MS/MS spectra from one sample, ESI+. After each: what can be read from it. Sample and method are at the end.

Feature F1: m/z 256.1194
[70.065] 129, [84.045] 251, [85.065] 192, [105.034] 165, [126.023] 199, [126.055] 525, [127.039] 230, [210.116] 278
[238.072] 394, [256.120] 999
Best ion formula, uncertain: C12H18NO5+. Retention time: 1.5 min.

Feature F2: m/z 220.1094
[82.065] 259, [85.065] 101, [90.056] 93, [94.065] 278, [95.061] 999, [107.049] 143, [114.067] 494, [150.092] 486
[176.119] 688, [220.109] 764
Mass differences fit CO2 to 176.119. Likely formula C11H13N3O2 ([M+H]+, ion C11H14N3O2+). A better scan would help confirm this. Retention time: 1.5 min.

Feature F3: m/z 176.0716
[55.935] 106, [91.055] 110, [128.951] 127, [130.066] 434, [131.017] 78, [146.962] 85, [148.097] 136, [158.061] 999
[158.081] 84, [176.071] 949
Mass differences fit H2O to 158.061, CH2O2 to 130.066. Peaks explained: 158.061 C10H8NO+, 130.066 C9H8N+, 91.055 C7H7+. Likely formula C10H9NO2 ([M+H]+, ion C10H10NO2+). Retention time: 2.1 min.

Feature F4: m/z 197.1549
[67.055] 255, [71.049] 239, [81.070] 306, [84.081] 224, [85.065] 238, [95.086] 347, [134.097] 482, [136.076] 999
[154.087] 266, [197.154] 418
Low-mass fragments fit 95.086 C7H11+, 85.065 C5H9O+, 81.070 C6H9+, 71.049 C4H7O+, 67.055 C5H7+. Formula: undetermined. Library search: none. Retention time: 2.8 min.

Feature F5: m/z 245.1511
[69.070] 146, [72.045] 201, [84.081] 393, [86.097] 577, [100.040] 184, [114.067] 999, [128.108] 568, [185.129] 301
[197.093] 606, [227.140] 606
Mass differences fit H2O to 227.140, C2H4O2 to 185.129. Likely formula C11H20N2O4 ([M+H]+, ion C11H21N2O4+). Retention time: 3.0 min.
Ranked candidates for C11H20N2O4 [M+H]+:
  CC(=O)NCCCCCNC(=O)CCC(=O)O (in silico), p=0.22
  none of these, p=0.78

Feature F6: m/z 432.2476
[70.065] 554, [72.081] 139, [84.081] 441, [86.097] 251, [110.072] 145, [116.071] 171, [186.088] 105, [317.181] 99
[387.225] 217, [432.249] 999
Mass differences fit CH3NO to 387.225. Low-mass fragments fit 116.071 C5H10NO2+, 86.097 C5H12N+, 84.081 C5H10N+, 72.081 C4H10N+, 70.065 C4H8N+. Formula: undetermined. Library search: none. Retention time: 3.0 min.

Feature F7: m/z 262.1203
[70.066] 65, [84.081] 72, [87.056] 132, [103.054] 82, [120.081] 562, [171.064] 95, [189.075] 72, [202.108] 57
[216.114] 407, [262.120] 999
Mass differences fit CH2O2 to 216.114. Likely formula C13H15N3O3 ([M+H]+, ion C13H16N3O3+). Retention time: 3.3 min.

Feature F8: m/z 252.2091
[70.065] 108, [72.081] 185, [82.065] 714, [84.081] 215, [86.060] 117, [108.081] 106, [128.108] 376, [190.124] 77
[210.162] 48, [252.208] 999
Low-mass fragments fit 128.108 C7H14NO+, 86.060 C4H8NO+, 84.081 C5H10N+, 82.065 C5H8N+, 72.081 C4H10N+. Tentative formulas, best first: C14H26N3O+ (78% of fragment height). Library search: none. Retention time: 3.4 min.

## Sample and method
Organism or sample type: Mus musculus
Acquired on: Q Exactive
Material: feces
Strain: C57BL/6J
Method: Q Exactive
Project: Hyperglycemic Gut Antibiotic Resilience
